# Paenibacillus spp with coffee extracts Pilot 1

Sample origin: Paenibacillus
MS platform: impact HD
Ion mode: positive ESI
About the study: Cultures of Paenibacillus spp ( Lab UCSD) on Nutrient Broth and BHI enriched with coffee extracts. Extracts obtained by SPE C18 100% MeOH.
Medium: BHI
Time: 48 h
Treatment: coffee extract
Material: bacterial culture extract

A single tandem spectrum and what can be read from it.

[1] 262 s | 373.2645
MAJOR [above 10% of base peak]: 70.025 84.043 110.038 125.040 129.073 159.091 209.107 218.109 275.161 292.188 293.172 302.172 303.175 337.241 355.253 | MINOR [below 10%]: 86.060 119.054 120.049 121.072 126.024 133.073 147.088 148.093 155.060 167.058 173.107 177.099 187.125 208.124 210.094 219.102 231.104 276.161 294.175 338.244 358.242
Losses from the precursor: H2O to 355.253. Low-mass fragments fit 173.107 C11H13N2+, 159.091 C10H11N2+, 86.060 C4H8NO+.
